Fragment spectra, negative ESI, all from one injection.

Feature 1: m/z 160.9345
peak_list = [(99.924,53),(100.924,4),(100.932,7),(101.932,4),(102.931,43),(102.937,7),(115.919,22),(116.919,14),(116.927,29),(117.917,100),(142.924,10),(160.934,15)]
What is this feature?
Likely inorganic or metal-containing ion. The spectrum may be mixed. It comes off at 597 s. CE 21.5.

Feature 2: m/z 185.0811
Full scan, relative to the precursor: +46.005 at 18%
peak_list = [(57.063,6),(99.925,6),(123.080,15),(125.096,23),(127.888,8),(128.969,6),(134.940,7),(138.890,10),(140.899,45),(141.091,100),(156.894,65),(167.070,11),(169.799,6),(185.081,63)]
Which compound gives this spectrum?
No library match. Formula: undetermined. Neutral losses: H2O to 167.070, CO2 to 141.091. It comes off at 597 s. CE 21.5.

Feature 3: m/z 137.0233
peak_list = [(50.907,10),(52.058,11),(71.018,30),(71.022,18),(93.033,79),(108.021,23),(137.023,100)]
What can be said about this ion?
Likely inorganic or metal-containing ion. This scan alone may not settle the call. The spectrum may be mixed. It comes off at 598 s. CE 21.5.

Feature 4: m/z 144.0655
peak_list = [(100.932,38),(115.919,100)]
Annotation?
Likely inorganic or metal-containing ion. It comes off at 598 s. CE 21.5.

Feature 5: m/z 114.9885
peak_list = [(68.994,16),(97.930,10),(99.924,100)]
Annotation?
Likely inorganic or metal-containing ion. This scan alone may not settle the call. The spectrum may be mixed. It comes off at 598 s. CE 21.5.

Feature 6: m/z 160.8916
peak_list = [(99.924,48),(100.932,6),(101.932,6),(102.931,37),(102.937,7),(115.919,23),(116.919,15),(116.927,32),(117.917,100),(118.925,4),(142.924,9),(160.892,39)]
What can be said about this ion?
Likely inorganic or metal-containing ion. The spectrum may be mixed. It comes off at 598 s. CE 21.5.

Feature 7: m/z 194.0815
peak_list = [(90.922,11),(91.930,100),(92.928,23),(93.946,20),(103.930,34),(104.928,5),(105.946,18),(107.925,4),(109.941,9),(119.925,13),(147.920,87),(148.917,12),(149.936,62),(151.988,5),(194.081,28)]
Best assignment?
Likely inorganic or metal-containing ion. The spectrum may be mixed. It comes off at 598 s. CE 21.5.

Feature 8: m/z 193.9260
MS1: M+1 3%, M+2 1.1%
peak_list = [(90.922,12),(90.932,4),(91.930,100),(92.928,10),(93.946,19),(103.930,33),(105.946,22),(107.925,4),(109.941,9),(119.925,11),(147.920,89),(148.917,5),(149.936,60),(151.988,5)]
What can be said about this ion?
Likely inorganic or metal-containing ion. It comes off at 599 s. CE 21.5.

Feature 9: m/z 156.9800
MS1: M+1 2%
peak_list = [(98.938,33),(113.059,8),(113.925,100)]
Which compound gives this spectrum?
Likely inorganic or metal-containing ion. It comes off at 599 s. CE 21.5.

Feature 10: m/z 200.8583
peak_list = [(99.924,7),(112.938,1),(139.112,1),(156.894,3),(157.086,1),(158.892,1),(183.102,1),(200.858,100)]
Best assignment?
Likely inorganic or metal-containing ion. It comes off at 599 s. CE 21.5.

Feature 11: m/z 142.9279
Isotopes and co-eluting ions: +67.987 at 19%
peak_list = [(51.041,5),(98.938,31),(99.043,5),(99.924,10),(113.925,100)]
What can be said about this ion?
Likely inorganic or metal-containing ion. It comes off at 599 s. CE 21.5.

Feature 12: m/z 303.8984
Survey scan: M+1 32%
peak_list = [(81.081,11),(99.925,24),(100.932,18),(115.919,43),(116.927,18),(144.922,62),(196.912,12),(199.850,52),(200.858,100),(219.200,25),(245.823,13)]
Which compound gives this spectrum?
Likely inorganic or metal-containing ion. It comes off at 599 s. CE 21.5.

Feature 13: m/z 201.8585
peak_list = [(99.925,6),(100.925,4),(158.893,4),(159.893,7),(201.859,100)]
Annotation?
Likely inorganic or metal-containing ion. It comes off at 599 s. CE 21.5.

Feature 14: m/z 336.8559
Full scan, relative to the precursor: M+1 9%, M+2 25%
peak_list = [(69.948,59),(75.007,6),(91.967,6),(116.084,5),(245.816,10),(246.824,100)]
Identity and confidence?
Likely inorganic or metal-containing ion. It comes off at 599 s. CE 21.5.

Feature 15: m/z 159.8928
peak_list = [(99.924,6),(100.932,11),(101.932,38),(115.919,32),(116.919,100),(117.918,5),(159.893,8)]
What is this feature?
Likely inorganic or metal-containing ion. The spectrum may be mixed. It comes off at 600 s. CE 21.5.

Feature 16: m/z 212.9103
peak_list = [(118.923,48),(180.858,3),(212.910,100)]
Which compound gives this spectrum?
Likely inorganic or metal-containing ion. It comes off at 600 s. CE 21.5.

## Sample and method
Source: Solanum lycopersicum
MS platform: Thermo Q Exactive Plus Orbitrap
Preparation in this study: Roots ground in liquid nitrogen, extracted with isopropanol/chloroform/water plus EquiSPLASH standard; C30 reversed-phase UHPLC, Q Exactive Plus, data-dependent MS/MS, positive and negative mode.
Sample metadata: method: C30 reversed phase, negative mode; material: roots; treatment: control (no waterlogging); strain: Moneymaker; extract: isopropanol/chloroform/methanol lipid extraction
Study: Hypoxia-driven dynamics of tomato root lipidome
